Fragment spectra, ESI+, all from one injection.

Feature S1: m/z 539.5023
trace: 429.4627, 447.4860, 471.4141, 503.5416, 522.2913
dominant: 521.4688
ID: Composition C34H67O4+; not identified further. This scan alone may not settle the call. Much of the strong signal is not assigned to this ion. Elutes at 15.4 min.

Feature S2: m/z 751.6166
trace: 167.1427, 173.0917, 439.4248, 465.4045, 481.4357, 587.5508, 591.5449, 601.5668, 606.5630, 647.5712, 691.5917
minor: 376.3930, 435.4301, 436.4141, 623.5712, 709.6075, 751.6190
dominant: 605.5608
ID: Mass differences fit C2H2O to 709.6075, C6H10O4 to 605.5608. Ranked ion formulas (unconfirmed): C44H83N2O7+, score 0.41. Elutes at 15.8 min.

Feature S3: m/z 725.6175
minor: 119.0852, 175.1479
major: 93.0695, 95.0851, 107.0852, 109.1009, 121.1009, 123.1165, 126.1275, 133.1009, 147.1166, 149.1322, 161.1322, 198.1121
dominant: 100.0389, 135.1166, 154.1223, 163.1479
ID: Small ions: 163.1479 C12H19+, 161.1322 C12H17+, 154.1223 C9H16NO+, 149.1322 C11H17+, 147.1166 C11H15+, 135.1166 C10H15+, 133.1009 C10H13+, 126.1275 C8H16N+, 123.1165 C9H15+, 121.1009 C9H13+, 119.0852 C9H11+, 109.1009 C8H13+, 107.0852 C8H11+, 100.0389 C4H6NO2+, 95.0851 C7H11+, 93.0695 C7H9+. Ranked ion formulas (unconfirmed): C46H81N2O4+, score 0.29. Elutes at 16.0 min.

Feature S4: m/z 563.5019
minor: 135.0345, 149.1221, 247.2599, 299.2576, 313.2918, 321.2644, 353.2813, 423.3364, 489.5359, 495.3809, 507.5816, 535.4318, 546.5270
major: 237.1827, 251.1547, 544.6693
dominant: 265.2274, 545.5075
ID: Composition C36H67O4+; not identified further. This scan alone may not settle the call. Elutes at 16.5 min.

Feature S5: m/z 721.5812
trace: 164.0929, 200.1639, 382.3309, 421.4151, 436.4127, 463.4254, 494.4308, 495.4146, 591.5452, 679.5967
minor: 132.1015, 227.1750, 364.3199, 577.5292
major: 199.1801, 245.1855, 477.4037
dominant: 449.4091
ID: Small ions: 132.1015 C6H14NO2+. Ranked ion formulas (unconfirmed): C41H77N4O6+, score 0.14. Elutes at 16.7 min.

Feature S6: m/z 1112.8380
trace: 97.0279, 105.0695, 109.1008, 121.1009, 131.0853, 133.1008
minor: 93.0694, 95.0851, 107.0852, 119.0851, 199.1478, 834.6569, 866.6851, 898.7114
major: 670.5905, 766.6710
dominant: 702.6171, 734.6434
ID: Small ions: 133.1008 C10H13+, 131.0853 C10H11+, 121.1009 C9H13+, 119.0851 C9H11+, 109.1008 C8H13+, 107.0852 C8H11+, 105.0695 C8H9+, 97.0279 C5H5O2+, 95.0851 C7H11+, 93.0694 C7H9+. Elutes at 16.7 min.

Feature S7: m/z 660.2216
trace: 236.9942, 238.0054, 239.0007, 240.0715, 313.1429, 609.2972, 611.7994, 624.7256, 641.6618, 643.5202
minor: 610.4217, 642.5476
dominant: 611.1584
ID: Ranked ion formulas (unconfirmed): C23H44NNaO17P+, score 0.12. Elutes at 17.1 min.

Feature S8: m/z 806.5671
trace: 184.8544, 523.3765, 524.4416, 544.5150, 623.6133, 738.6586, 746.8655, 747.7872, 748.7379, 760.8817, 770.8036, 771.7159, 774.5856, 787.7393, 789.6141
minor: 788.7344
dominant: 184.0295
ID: Best ion formula, uncertain: C46H81NO8P+. Class: Glycerophospholipids. (p = 0.74). Elutes at 17.9 min.

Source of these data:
Source given for the study: soil microbial community
Acquired on: LTQ Orbitrap Velos Pro
Preparation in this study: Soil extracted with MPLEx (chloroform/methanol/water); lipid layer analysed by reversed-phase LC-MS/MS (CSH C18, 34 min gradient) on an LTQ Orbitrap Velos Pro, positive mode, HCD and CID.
Time: 180 min after wet-up
Method: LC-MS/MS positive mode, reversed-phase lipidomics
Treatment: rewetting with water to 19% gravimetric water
Material: arid grassland soil
Dataset: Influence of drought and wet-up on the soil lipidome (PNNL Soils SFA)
